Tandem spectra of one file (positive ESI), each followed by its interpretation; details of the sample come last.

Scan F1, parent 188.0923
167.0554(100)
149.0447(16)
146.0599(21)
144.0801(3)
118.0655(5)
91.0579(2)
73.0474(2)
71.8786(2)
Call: Reads as siloxane background ion. Retention 216 s.

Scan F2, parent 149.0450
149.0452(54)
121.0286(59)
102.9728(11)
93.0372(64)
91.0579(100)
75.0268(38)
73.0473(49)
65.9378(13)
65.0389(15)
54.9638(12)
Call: Tentative composition C5H9O5+. This scan alone may not settle the call. Some main peaks are unassigned, so the spectrum may be mixed. Retention 217 s.

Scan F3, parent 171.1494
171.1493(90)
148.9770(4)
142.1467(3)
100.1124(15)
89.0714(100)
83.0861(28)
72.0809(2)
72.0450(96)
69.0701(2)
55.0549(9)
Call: C9H19N2O+; most likely C9H18N2O as [M+H]+. No structure assigned. Retention 219 s.
Chance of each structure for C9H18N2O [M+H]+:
- 3-Cyclohexyl-1,1-dimethylurea, CN(C)C(=O)NC1CCCCC1 0.28
- something else 0.72
Annotated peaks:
- 171.1493: precursor
- 100.1124: C6H14N+ loss of C3H5NO
- 89.0714: C3H9N2O+ loss of C6H10
- 83.0861: C6H11+ loss of C3H8N2O
- 72.0450: C3H6NO+ loss of C6H13N
- 55.0549: C4H7+

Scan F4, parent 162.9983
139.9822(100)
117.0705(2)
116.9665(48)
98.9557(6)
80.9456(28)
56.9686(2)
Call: Reads as inorganic or metal-containing ion. Retention 220 s.

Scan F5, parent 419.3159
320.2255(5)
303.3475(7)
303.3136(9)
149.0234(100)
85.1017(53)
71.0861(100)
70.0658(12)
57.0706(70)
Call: Low-mass fragments fit 85.1017 C6H13+, 71.0861 C5H11+, 70.0658 C4H8N+. Retention 220 s.

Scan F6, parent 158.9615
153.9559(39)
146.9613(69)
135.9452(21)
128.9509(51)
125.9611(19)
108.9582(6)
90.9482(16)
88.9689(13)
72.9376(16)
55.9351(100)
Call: Reads as inorganic or metal-containing ion. Retention 222 s.

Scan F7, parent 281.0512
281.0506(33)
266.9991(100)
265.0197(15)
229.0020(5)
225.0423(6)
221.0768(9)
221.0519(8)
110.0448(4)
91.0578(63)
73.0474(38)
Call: Reads as siloxane background ion. Retention 222 s.

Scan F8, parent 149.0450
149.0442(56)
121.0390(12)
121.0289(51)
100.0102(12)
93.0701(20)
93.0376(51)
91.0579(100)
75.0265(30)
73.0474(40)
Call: Tentative composition C5H9O5+. This scan alone may not settle the call. Some main peaks are unassigned, so the spectrum may be mixed. Retention 222 s.

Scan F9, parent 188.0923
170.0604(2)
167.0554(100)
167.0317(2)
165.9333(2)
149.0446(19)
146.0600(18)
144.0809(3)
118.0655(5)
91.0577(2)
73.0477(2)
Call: Reads as siloxane background ion. Retention 223 s.

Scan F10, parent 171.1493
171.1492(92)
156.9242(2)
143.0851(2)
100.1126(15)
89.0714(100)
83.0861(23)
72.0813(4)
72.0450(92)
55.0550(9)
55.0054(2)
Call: C9H19N2O+; most likely C9H18N2O as [M+H]+. No structure assigned. Retention 224 s.
Chance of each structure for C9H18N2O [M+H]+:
- 3-Cyclohexyl-1,1-dimethylurea, CN(C)C(=O)NC1CCCCC1 0.28
- something else 0.72
Annotated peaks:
- 171.1492: precursor
- 100.1126: C6H14N+ loss of C3H5NO
- 89.0714: C3H9N2O+ loss of C6H10
- 83.0861: C6H11+ loss of C3H8N2O
- 72.0813: C4H10N+ loss of C5H9NO
- 72.0450: C3H6NO+ loss of C6H13N
- 55.0550: C4H7+

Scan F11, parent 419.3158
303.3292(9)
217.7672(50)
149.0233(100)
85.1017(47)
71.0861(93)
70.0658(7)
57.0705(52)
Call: C26H43O4+; most likely C26H42O4 as [M+H]+. No structure assigned. Class: Benzene and substituted derivatives. Retention 226 s.
Chance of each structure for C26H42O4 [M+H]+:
- Diisononyl phthalate, CC(C)CCCCCCOC(=O)c1ccccc1C(=O)OCCCCCCC(C)C 0.30
- Bis(3,5,5-trimethylhexyl) phthalate, CC(CCOC(=O)c1ccccc1C(=O)OCCC(C)CC(C)(C)C)CC(C)(C)C 0.05
- bis(2,4-dimethylheptyl) benzene-1,2-dicarboxylate, CCCC(C)CC(C)COC(=O)c1ccccc1C(=O)OCC(C)CC(C)CCC 0.03
- something else 0.62
Annotated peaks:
- 149.0233: C8H5O3+
- 85.1017: C6H13+
- 71.0861: C5H11+
- 57.0705: C4H9+

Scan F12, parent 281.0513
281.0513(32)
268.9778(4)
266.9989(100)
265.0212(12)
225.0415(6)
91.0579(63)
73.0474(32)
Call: Reads as siloxane background ion. Retention 227 s.

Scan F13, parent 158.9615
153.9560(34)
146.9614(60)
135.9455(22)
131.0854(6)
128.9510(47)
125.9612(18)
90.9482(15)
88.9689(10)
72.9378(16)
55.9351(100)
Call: Reads as inorganic or metal-containing ion. Retention 227 s.

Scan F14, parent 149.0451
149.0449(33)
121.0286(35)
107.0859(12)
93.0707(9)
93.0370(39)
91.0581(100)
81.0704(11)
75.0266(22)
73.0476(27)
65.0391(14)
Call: Unassigned. Retention 228 s.

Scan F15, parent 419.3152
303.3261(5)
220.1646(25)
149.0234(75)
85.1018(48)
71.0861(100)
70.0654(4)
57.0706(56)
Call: C26H43O4+; most likely C26H42O4 as [M+H]+. No structure assigned. Retention 231 s.
Chance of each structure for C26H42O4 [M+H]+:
- Diisononyl phthalate, CC(C)CCCCCCOC(=O)c1ccccc1C(=O)OCCCCCCC(C)C 0.30
- Bis(3,5,5-trimethylhexyl) phthalate, CC(CCOC(=O)c1ccccc1C(=O)OCCC(C)CC(C)(C)C)CC(C)(C)C 0.05
- bis(2,4-dimethylheptyl) benzene-1,2-dicarboxylate, CCCC(C)CC(C)COC(=O)c1ccccc1C(=O)OCC(C)CC(C)CCC 0.03
- something else 0.62
Annotated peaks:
- 149.0234: C8H5O3+
- 85.1018: C6H13+
- 71.0861: C5H11+
- 57.0706: C4H9+

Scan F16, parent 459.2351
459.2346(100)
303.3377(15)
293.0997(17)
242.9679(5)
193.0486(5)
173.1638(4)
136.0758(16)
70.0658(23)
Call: Low-mass fragments fit 136.0758 C8H10NO+, 70.0658 C4H8N+. Retention 232 s.

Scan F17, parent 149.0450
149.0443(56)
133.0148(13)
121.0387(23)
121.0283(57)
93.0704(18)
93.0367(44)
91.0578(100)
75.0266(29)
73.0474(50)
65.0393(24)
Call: Tentative composition C5H9O5+. This scan alone may not settle the call. Some main peaks are unassigned, so the spectrum may be mixed. Retention 233 s.

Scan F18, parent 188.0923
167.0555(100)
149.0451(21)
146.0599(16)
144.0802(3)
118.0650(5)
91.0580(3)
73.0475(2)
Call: Reads as siloxane background ion. Retention 235 s.

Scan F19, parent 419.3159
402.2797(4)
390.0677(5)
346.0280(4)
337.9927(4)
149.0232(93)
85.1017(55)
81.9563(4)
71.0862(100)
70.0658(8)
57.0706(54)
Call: C26H43O4+; most likely C26H42O4 as [M+H]+. No structure assigned. Retention 236 s.
Chance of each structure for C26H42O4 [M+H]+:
- Diisononyl phthalate, CC(C)CCCCCCOC(=O)c1ccccc1C(=O)OCCCCCCC(C)C 0.30
- Bis(3,5,5-trimethylhexyl) phthalate, CC(CCOC(=O)c1ccccc1C(=O)OCCC(C)CC(C)(C)C)CC(C)(C)C 0.05
- bis(2,4-dimethylheptyl) benzene-1,2-dicarboxylate, CCCC(C)CC(C)COC(=O)c1ccccc1C(=O)OCC(C)CC(C)CCC 0.03
- something else 0.62
Annotated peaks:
- 149.0232: C8H5O3+
- 85.1017: C6H13+
- 71.0862: C5H11+
- 57.0706: C4H9+

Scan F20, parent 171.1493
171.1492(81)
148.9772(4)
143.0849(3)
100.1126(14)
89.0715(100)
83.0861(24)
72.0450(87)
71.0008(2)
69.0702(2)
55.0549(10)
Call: C9H19N2O+; most likely C9H18N2O as [M+H]+. No structure assigned. Retention 236 s.
Chance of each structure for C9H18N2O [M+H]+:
- 3-Cyclohexyl-1,1-dimethylurea, CN(C)C(=O)NC1CCCCC1 0.28
- something else 0.72
Annotated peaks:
- 171.1492: precursor
- 100.1126: C6H14N+ loss of C3H5NO
- 89.0715: C3H9N2O+ loss of C6H10
- 83.0861: C6H11+ loss of C3H8N2O
- 72.0450: C3H6NO+ loss of C6H13N
- 55.0549: C4H7+

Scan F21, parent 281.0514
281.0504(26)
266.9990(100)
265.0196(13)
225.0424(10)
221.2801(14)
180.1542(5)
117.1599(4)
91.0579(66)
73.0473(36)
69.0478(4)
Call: Reads as siloxane background ion. Retention 238 s.

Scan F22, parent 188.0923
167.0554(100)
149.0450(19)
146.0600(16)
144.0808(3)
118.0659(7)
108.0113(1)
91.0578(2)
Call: Reads as siloxane background ion. Retention 240 s.

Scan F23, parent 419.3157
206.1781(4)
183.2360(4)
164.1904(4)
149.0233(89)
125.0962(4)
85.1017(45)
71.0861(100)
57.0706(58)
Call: C26H43O4+; most likely C26H42O4 as [M+H]+. No structure assigned. Retention 242 s.
Chance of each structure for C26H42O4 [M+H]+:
- Diisononyl phthalate, CC(C)CCCCCCOC(=O)c1ccccc1C(=O)OCCCCCCC(C)C 0.30
- Bis(3,5,5-trimethylhexyl) phthalate, CC(CCOC(=O)c1ccccc1C(=O)OCCC(C)CC(C)(C)C)CC(C)(C)C 0.05
- bis(2,4-dimethylheptyl) benzene-1,2-dicarboxylate, CCCC(C)CC(C)COC(=O)c1ccccc1C(=O)OCC(C)CC(C)CCC 0.03
- something else 0.62
Annotated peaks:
- 149.0233: C8H5O3+
- 85.1017: C6H13+
- 71.0861: C5H11+
- 57.0706: C4H9+

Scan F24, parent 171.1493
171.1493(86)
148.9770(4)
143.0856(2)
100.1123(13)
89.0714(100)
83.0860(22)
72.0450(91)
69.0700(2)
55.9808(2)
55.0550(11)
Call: C9H19N2O+; most likely C9H18N2O as [M+H]+. No structure assigned. Retention 242 s.
Chance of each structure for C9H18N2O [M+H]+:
- 3-Cyclohexyl-1,1-dimethylurea, CN(C)C(=O)NC1CCCCC1 0.28
- something else 0.72
Annotated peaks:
- 171.1493: precursor
- 100.1123: C6H14N+ loss of C3H5NO
- 89.0714: C3H9N2O+ loss of C6H10
- 83.0860: C6H11+ loss of C3H8N2O
- 72.0450: C3H6NO+ loss of C6H13N
- 55.0550: C4H7+

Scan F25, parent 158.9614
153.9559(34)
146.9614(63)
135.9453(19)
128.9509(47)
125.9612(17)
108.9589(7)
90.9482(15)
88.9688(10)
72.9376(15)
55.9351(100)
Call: Reads as inorganic or metal-containing ion. Retention 243 s.

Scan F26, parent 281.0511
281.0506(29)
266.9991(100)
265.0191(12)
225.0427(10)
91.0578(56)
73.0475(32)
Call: Reads as siloxane background ion. Retention 244 s.

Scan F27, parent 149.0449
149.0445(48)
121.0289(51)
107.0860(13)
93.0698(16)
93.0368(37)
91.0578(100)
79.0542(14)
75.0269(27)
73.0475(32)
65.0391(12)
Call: Low-mass fragments fit 79.0542 C6H7+. Retention 244 s.

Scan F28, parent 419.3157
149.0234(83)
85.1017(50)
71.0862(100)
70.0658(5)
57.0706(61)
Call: C26H43O4+; most likely C26H42O4 as [M+H]+. No structure assigned. Class: Benzene and substituted derivatives. Retention 247 s.
Chance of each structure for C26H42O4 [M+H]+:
- Diisononyl phthalate, CC(C)CCCCCCOC(=O)c1ccccc1C(=O)OCCCCCCC(C)C 0.30
- Bis(3,5,5-trimethylhexyl) phthalate, CC(CCOC(=O)c1ccccc1C(=O)OCCC(C)CC(C)(C)C)CC(C)(C)C 0.05
- bis(2,4-dimethylheptyl) benzene-1,2-dicarboxylate, CCCC(C)CC(C)COC(=O)c1ccccc1C(=O)OCC(C)CC(C)CCC 0.03
- something else 0.62
Annotated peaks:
- 149.0234: C8H5O3+
- 85.1017: C6H13+
- 71.0862: C5H11+
- 57.0706: C4H9+

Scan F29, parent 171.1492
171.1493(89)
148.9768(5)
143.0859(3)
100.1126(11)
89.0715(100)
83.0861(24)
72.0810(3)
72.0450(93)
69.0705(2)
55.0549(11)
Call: C9H19N2O+; most likely C9H18N2O as [M+H]+. No structure assigned. Retention 247 s.
Chance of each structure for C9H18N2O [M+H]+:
- 3-Cyclohexyl-1,1-dimethylurea, CN(C)C(=O)NC1CCCCC1 0.28
- something else 0.72
Annotated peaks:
- 171.1493: precursor
- 100.1126: C6H14N+ loss of C3H5NO
- 89.0715: C3H9N2O+ loss of C6H10
- 83.0861: C6H11+ loss of C3H8N2O
- 72.0450: C3H6NO+ loss of C6H13N
- 55.0549: C4H7+

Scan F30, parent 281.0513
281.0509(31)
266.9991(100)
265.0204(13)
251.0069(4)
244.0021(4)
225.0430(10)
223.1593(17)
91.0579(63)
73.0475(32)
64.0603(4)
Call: Reads as siloxane background ion. Retention 249 s.

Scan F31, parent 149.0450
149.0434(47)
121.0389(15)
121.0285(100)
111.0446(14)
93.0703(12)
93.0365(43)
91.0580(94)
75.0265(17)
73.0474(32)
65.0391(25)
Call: Low-mass fragments fit 111.0446 C6H7O2+. Retention 250 s.

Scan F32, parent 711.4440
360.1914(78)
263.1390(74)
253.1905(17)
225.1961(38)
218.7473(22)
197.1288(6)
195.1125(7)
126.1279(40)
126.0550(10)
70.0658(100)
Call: Low-mass fragments fit 126.1279 C8H16N+, 126.0550 C6H8NO2+, 70.0658 C4H8N+. Retention 252 s.

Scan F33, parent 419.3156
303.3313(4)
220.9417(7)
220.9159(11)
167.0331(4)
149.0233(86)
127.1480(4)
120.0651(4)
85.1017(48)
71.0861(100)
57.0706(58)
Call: C26H43O4+; most likely C26H42O4 as [M+H]+. No structure assigned. Retention 253 s.
Chance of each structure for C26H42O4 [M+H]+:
- Diisononyl phthalate, CC(C)CCCCCCOC(=O)c1ccccc1C(=O)OCCCCCCC(C)C 0.30
- Bis(3,5,5-trimethylhexyl) phthalate, CC(CCOC(=O)c1ccccc1C(=O)OCCC(C)CC(C)(C)C)CC(C)(C)C 0.05
- bis(2,4-dimethylheptyl) benzene-1,2-dicarboxylate, CCCC(C)CC(C)COC(=O)c1ccccc1C(=O)OCC(C)CC(C)CCC 0.03
- something else 0.62
Annotated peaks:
- 149.0233: C8H5O3+
- 127.1480: C9H19+
- 85.1017: C6H13+
- 71.0861: C5H11+
- 57.0706: C4H9+

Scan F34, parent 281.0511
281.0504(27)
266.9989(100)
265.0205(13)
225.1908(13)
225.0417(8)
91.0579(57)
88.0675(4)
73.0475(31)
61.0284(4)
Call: Reads as siloxane background ion. Retention 255 s.

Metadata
The study covers: Botrytis cinerea, Bacillus subtilis
Instrument: Q Exactive HF
Preparation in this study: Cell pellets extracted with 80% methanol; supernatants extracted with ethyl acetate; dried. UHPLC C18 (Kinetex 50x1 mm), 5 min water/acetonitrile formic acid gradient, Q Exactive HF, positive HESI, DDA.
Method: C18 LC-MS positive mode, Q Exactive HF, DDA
Study: Botrytis-Bacillus - Interaction
MassIVE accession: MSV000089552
